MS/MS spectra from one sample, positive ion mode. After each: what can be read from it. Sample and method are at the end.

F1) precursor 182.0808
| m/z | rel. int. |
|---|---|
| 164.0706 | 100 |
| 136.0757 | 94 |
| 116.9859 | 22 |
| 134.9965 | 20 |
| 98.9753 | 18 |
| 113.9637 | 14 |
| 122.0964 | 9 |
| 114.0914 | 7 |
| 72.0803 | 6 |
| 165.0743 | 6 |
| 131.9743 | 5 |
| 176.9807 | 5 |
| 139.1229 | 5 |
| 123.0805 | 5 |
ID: C9H12NO3+; most likely C9H11NO3 as [M+H]+. No structure assigned. Estimated probability 0.86. It comes off at 2.8 min.
Peak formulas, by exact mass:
  m/z 164.0706 C9H10NO2+ loss of H2O
  m/z 136.0757 C8H10NO+ loss of CH2O2
  m/z 123.0805 C8H11O+ loss of CHNO2

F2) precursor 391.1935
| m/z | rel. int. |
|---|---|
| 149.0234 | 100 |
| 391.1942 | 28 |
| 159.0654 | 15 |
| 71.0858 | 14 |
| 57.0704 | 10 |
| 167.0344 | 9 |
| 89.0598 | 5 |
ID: C16H32NaO9+; most likely C16H32O9 as [M+Na]+. No structure assigned. This ion alone may not settle the call. Estimated probability 0.73. It comes off at 2.9 min.
Peak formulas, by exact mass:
  m/z 391.1942 C16H32NaO9+ (precursor)
  m/z 167.0344 C8H7O4+
  m/z 159.0654 C7H11O4+
  m/z 149.0234 C8H5O3+
  m/z 89.0598 C4H9O2+
  m/z 71.0858 C5H11+
  m/z 57.0704 C4H9+

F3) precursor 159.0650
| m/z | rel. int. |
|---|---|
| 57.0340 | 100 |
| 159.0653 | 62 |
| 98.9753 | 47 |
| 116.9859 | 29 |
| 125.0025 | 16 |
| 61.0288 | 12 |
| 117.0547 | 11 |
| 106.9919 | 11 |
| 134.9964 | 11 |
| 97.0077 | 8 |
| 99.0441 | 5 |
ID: Ion formula probably C7H11O4+. Possibly formed in the source. Estimated probability 0.87. It comes off at 2.9 min.
Peak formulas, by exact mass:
  m/z 159.0653 C7H11O4+ (precursor)
  m/z 117.0547 C5H9O3+ loss of C2H2O
  m/z 99.0441 C5H7O2+ loss of C2H4O2
  m/z 61.0288 C2H5O2+ loss of C5H6O2
  m/z 57.0340 C3H5O+

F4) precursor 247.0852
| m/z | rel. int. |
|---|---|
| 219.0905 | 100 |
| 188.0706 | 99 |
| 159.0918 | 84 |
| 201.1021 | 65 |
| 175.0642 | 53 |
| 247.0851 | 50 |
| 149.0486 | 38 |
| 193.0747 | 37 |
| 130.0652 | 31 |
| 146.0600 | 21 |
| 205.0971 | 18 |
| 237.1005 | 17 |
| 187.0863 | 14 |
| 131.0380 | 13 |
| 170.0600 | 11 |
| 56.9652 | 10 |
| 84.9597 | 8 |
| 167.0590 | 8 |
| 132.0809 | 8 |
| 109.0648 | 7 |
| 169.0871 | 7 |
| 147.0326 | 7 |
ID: Probably not a sample metabolite as such: calcium adduct ion, CaC10H18NO2Na+. Estimated probability 0.62. It comes off at 2.9 min.

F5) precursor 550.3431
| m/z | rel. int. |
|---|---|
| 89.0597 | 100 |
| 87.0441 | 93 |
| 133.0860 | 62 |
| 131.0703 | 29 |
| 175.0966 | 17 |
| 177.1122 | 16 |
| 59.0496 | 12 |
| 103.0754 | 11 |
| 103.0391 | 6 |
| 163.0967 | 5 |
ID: C23H52NO13+; most likely C23H48O13 as [M+NH4]+. No structure assigned. Estimated probability 0.88. It comes off at 2.9 min.
Peak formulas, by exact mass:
  m/z 177.1122 C8H17O4+
  m/z 175.0966 C8H15O4+
  m/z 163.0967 C7H15O4+
  m/z 131.0703 C6H11O3+
  m/z 103.0754 C5H11O2+
  m/z 103.0391 C4H7O3+
  m/z 89.0597 C4H9O2+
  m/z 87.0441 C4H7O2+
  m/z 59.0496 C3H7O+

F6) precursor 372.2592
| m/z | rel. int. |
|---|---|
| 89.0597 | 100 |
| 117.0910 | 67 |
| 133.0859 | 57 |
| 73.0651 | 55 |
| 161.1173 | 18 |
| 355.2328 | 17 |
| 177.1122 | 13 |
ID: [M+NH4]+ of C16H34O8, probably CCOCCOCCOCCOCCOCCOCCOCCO. Likely class: Organooxygen compounds. Estimated probability 0.73. It comes off at 2.9 min.
Structure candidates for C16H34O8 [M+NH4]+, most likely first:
  CCOCCOCCOCCOCCOCCOCCOCCO, p=0.73
  something else, p=0.27
Peak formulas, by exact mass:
  m/z 355.2328 C16H35O8+ loss of NH3
  m/z 177.1122 C8H17O4+
  m/z 161.1173 C8H17O3+
  m/z 117.0910 C6H13O2+
  m/z 89.0597 C4H9O2+
  m/z 73.0651 C4H9O+

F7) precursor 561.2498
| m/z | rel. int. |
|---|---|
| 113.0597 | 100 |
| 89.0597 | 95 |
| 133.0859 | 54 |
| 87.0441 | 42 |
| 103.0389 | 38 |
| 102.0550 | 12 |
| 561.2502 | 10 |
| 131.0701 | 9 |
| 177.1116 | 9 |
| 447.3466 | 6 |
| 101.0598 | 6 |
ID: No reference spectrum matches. Candidate ion formulas, none certain: C21H41N2O15+ (96% of fragment height). Assuming C21H41N2O15+: peaks explained: 177.1116 C8H17O4+, 131.0701 C6H11O3+, 113.0597 C6H9O2+, 103.0389 C4H7O3+, 102.0550 C4H8NO2+, 101.0598 C5H9O2+, 89.0597 C4H9O2+, 87.0441 C4H7O2+. It comes off at 2.9 min.

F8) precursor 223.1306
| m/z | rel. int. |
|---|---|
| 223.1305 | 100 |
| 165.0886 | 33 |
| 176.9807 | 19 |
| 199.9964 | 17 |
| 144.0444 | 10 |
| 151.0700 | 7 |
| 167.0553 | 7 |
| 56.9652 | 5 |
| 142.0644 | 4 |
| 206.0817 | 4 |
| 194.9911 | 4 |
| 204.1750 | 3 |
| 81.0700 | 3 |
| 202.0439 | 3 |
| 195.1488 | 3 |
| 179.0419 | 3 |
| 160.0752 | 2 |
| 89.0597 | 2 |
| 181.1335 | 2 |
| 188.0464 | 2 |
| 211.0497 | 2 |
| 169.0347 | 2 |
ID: Ion formula probably C11H20NaO3+. It comes off at 2.9 min.

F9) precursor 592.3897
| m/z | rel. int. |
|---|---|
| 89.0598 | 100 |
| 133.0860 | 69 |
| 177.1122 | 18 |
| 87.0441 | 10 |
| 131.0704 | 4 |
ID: C26H58NO13+; most likely C26H54O13 as [M+NH4]+. No structure assigned. Likely class: Organooxygen compounds. Estimated probability 0.77. It comes off at 3.0 min.
Structure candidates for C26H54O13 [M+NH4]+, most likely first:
  CCOCCOCCOCCOCCOCCOCCOCCOCCOCCOCCOCCOCCO, p=0.43
  OCCOCCOCCOCCOCCOCCCCOCCOCCOCCOCCOCCOCCO, p=0.05
  something else, p=0.52
Peak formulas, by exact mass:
  m/z 177.1122 C8H17O4+
  m/z 131.0704 C6H11O3+
  m/z 89.0598 C4H9O2+
  m/z 87.0441 C4H7O2+

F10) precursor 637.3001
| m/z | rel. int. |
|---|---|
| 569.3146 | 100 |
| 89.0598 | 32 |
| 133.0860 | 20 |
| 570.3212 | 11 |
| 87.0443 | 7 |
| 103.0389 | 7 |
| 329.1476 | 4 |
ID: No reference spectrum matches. Formula: undetermined. Low-mass fragments fit 103.0389 C4H7O3+, 89.0598 C4H9O2+, 87.0443 C4H7O2+. It comes off at 3.0 min.

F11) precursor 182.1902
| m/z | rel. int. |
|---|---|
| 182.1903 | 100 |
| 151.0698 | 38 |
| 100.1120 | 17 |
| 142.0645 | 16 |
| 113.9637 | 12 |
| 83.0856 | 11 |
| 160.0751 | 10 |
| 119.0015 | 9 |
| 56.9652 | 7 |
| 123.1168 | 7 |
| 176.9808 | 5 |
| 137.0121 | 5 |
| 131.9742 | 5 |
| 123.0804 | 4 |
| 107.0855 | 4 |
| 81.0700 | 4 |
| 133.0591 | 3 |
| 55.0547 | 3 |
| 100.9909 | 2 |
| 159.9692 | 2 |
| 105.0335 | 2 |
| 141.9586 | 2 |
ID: The ion is C12H24N+. It comes off at 3.0 min.

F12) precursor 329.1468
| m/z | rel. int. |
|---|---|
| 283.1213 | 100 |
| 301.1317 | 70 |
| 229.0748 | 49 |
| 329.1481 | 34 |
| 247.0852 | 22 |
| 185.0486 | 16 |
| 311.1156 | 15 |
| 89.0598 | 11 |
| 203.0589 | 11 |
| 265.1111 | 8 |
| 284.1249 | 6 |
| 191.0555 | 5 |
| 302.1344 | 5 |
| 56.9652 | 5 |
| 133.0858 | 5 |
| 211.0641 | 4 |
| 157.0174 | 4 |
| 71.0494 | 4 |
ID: Ion formula probably C16H22N2NaO4+. This scan alone may not settle the call. Much of the strong signal is not assigned to this ion. It comes off at 3.0 min.

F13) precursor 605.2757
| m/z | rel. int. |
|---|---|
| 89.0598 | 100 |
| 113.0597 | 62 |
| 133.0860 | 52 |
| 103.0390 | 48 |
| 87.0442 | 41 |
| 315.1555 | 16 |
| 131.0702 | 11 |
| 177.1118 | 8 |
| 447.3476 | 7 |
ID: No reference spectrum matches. Candidate ion formulas, none certain: C23H45N2O16+ (86% of fragment height); C30H46NaO9S+ (86% of fragment height). Assuming C23H45N2O16+: assigned ions: 315.1555 C14H23N2O6+, 177.1118 C8H17O4+, 131.0702 C6H11O3+, 113.0597 C6H9O2+, 103.0390 C4H7O3+, 89.0598 C4H9O2+, 87.0442 C4H7O2+. It comes off at 3.0 min.

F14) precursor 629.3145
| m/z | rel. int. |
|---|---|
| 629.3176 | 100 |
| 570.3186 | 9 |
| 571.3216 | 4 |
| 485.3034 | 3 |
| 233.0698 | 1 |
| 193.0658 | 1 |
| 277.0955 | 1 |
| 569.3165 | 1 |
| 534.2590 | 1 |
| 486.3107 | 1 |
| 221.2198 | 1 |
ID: Ion formula probably C26H52NaO15+. The selected precursor is its M+2 isotope peak. It comes off at 3.1 min.

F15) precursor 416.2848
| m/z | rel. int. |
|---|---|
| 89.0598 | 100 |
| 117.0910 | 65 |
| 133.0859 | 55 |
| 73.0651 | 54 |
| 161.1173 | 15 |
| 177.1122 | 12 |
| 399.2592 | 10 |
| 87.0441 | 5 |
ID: [M+NH4]+ of C18H38O9, probably 3,6,9,12,15,18,21,24-octaoxahexacosan-1-ol, CCOCCOCCOCCOCCOCCOCCOCCOCCO. Likely class: Organooxygen compounds. Estimated probability 0.74. It comes off at 3.1 min.
Structure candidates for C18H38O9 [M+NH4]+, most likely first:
  3,6,9,12,15,18,21,24-octaoxahexacosan-1-ol, CCOCCOCCOCCOCCOCCOCCOCCOCCO, p=0.74
  something else, p=0.26
Peak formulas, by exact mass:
  m/z 399.2592 C18H39O9+ loss of NH3
  m/z 177.1122 C8H17O4+
  m/z 161.1173 C8H17O3+
  m/z 117.0910 C6H13O2+
  m/z 89.0598 C4H9O2+
  m/z 87.0441 C4H7O2+
  m/z 73.0651 C4H9O+

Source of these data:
Species: Homo sapiens
Acquired on: Q Exactive
Study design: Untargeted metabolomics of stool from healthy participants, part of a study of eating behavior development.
Clinical group: healthy
Extract: ethanol-water (9:1)
Method: C18 RP-UHPLC, Q Exactive, positive mode
Material: stool
Title: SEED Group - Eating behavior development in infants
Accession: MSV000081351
